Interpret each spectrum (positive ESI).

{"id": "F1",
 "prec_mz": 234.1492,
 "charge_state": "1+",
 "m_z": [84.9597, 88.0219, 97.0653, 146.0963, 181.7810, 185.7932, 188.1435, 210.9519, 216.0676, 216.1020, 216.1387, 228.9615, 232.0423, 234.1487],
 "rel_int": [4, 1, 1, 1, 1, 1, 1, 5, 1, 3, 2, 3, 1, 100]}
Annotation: Reads as inorganic or metal-containing ion. (p = 0.80). RT = 0.7 min

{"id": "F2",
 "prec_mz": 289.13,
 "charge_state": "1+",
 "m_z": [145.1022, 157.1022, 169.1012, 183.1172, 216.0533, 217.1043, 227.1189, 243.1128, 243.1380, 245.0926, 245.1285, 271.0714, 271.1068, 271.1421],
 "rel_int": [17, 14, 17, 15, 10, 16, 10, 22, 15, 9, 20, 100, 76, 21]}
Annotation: By mass alone: 169.1012 C13H13+. Formula: undetermined. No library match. RT = 2.9 min

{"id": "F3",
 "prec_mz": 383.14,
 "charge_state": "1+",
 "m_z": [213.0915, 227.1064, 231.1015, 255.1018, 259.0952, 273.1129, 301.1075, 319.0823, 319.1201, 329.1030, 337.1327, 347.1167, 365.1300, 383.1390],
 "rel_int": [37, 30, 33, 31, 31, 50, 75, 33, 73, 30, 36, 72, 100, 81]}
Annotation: Reads as calcium adduct ion (CaC12H29N3O6S+). (p = 0.73). RT = 3.1 min

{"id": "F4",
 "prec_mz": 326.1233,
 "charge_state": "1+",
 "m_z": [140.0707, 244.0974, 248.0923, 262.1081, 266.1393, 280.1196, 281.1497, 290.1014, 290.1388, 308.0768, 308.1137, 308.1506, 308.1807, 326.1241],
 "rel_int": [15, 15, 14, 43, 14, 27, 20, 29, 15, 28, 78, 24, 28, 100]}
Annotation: By mass alone: 140.0707 C7H10NO2+. Formula: undetermined. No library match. RT = 2.6 min

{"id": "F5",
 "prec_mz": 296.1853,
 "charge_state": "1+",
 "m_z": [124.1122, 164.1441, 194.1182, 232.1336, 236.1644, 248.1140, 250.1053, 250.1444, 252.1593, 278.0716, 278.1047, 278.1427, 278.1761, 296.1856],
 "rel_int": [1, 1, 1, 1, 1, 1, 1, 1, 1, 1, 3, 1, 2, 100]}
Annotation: By mass alone: 124.1122 C8H14N+. Formula: undetermined. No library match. RT = 0.7 min

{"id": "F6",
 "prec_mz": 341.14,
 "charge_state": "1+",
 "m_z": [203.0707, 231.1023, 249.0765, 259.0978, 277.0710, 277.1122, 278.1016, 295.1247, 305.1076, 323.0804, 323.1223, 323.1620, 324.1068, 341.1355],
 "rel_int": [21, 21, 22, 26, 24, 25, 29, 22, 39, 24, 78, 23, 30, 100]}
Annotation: Formula: undetermined. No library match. RT = 2.2 min

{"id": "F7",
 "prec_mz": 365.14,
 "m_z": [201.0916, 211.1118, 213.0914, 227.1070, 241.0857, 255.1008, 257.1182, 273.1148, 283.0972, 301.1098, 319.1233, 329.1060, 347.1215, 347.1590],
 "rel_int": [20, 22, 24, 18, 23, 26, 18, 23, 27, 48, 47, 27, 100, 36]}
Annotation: Formula: undetermined. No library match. RT = 2.8 min

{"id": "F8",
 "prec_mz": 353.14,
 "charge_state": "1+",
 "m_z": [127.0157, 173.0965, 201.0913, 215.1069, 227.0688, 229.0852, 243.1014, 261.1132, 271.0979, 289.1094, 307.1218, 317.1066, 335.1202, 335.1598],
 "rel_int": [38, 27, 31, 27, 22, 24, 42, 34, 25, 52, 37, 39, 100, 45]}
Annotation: Reads as metal adduct ion. (p = 0.58). RT = 3.1 min

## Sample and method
Source given for the study: environmental samples
Instrument: Q Exactive
Preparation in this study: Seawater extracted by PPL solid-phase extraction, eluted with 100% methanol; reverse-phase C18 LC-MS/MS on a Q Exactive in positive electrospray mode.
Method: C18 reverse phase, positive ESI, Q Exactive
Material: seawater dissolved organic matter
Extract: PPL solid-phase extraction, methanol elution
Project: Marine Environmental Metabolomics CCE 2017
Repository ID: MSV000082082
